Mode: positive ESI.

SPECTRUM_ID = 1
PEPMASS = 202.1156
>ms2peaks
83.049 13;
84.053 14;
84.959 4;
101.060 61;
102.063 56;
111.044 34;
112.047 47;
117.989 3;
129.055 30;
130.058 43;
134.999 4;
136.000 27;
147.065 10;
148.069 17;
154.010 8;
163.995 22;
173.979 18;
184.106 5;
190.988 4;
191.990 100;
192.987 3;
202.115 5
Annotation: Composition C10H17O4+; not identified further. The selected precursor is its M+1 isotope peak. It comes off at 33 s.

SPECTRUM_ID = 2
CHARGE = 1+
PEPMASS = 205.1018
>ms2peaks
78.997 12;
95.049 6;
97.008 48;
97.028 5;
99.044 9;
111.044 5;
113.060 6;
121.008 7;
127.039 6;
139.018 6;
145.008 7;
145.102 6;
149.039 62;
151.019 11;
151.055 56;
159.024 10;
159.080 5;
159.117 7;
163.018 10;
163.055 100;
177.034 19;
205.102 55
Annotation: Precursor loses C3H6 to 163.055, C4H8 to 149.039. Formula candidates: C16H13+, score 0.63. Assuming C16H13+: main product ions: 163.055 C13H7+, 151.055 C12H7+. It comes off at 55 s.

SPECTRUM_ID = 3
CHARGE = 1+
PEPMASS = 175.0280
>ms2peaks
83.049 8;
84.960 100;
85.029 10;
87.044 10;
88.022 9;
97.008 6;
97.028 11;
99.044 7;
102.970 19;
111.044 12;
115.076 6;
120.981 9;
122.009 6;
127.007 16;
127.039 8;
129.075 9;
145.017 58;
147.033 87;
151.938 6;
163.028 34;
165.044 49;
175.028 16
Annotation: Likely calcium adduct ion: CaC5H11O4+. (p = 0.67). It comes off at 56 s.

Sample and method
Source given for the study: environmental samples
Mass spectrometer: Q Exactive
Study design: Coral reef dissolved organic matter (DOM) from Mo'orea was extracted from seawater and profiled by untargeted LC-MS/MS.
Setting: coral reef, Mo'orea
Method: Q Exactive LC-MS/MS, PPL extract
Material: seawater DOM (PPL extract)
Title: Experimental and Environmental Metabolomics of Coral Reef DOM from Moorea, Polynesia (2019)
